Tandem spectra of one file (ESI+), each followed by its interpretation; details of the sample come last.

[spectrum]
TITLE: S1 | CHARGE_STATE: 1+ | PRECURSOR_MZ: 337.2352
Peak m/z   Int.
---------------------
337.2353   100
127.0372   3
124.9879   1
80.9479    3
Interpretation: Ion formula C18H34NaO4+; adduct and structure open. This ion alone may not settle the call. RT = 0.8 min Collision energy 30.

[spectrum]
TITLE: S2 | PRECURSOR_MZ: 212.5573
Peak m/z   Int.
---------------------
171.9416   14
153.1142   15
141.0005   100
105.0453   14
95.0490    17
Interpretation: Unknown. The spectrum may be mixed. RT = 4.6 min Collision energy 30.

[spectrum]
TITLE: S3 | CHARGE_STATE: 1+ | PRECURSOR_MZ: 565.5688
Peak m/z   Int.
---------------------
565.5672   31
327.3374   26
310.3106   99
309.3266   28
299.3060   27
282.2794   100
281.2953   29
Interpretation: Likely N-[2-(hexadecanoylamino)ethyl]octadecanamide, CCCCCCCCCCCCCCCCCC(=O)NCCNC(=O)CCCCCCCCCCCCCCC or a close isomer (C36H72N2O2, [M+H]+). Class: Fatty Acyls. Confidence 0.73. RT = 6.5 min Collision energy 30.
Chance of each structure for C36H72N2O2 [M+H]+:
  N-[2-(hexadecanoylamino)ethyl]octadecanamide, CCCCCCCCCCCCCCCCCC(=O)NCCNC(=O)CCCCCCCCCCCCCCC, p=0.73
  something else, p=0.27
Peaks:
  565.5672 = precursor
  327.3374 = C20H43N2O+
  310.3106 = C20H40NO+
  309.3266 = C20H41N2+
  299.3060 = C18H39N2O+
  282.2794 = C18H36NO+
  281.2953 = C18H37N2+

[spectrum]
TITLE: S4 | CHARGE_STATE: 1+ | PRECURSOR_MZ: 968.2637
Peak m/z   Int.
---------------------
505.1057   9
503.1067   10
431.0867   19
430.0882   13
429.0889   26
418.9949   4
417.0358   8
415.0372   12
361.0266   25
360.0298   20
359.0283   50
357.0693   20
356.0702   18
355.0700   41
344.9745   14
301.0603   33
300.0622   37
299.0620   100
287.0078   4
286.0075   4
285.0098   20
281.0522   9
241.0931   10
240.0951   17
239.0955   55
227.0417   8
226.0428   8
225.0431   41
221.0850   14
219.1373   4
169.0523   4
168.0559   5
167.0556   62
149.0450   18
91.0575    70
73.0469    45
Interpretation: Reads as siloxane background ion. Confidence 0.95. RT = 8.2 min Collision energy 30.

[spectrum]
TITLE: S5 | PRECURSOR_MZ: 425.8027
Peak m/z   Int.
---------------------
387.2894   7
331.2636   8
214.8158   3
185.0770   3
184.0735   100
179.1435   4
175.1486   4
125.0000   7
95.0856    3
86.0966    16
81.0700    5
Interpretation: Fragments with one fitting formula: 86.0966 C5H12N+, 81.0700 C6H9+. RT = 7.3 min Collision energy 30.

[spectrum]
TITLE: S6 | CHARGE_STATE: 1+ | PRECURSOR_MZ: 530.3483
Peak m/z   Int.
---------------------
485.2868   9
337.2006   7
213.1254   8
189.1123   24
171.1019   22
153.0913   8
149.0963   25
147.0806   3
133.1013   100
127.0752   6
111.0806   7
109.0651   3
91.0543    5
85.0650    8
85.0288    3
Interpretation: Likely formula C31H44O6 ([M+NH4]+, ion C31H48NO6+). Class: Benzene and substituted derivatives. Confidence 0.89. RT = 1.9 min Collision energy 30.
Peaks:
  337.2006 = C19H29O5+
  189.1123 = C9H17O4+
  171.1019 = C9H15O3+
  153.0913 = C9H13O2+
  149.0963 = C10H13O+
  133.1013 = C10H13+
  127.0752 = C7H11O2+
  111.0806 = C7H11O+
  91.0543 = C7H7+
  85.0650 = C5H9O+

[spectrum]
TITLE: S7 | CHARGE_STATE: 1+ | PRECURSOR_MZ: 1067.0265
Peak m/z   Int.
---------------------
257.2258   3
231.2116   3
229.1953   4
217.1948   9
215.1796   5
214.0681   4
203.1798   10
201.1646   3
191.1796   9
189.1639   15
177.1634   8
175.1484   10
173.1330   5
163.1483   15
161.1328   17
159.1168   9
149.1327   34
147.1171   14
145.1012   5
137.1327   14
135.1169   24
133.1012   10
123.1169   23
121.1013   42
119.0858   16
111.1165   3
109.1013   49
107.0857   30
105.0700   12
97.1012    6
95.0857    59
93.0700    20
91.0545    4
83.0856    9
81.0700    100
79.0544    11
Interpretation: Fragments with one fitting formula: 173.1330 C13H17+, 163.1483 C12H19+, 161.1328 C12H17+, 159.1168 C12H15+, 149.1327 C11H17+, 147.1171 C11H15+, 137.1327 C10H17+, 135.1169 C10H15+, 133.1012 C10H13+, 123.1169 C9H15+, 121.1013 C9H13+, 119.0858 C9H11+, 109.1013 C8H13+, 107.0857 C8H11+, 105.0700 C8H9+, 97.1012 C7H13+, 95.0857 C7H11+, 93.0700 C7H9+, 83.0856 C6H11+, 81.0700 C6H9+, 79.0544 C6H7+. RT = 12.3 min Collision energy 30.

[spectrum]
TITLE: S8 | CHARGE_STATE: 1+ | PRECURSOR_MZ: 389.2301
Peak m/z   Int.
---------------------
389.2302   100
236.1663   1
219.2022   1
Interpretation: Ion formula C21H34NaO5+; adduct and structure open. This ion alone may not settle the call. RT = 0.7 min Collision energy 30.

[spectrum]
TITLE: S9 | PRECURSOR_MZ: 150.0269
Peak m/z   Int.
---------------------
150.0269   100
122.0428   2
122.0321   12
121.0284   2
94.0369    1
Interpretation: Ion formula C8H5O3+; adduct and structure open. The selected precursor is its M+1 isotope peak. RT = 3.1 min Collision energy 30.

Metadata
Source: Arabidopsis thaliana
Mass spectrometer: Thermo Q Exactive HF hybrid Orbitrap
Material: plant tissue
Method: lipidomics, CSH C18, positive mode
Project: Arabidopsis Nit1 knockout metabolomics
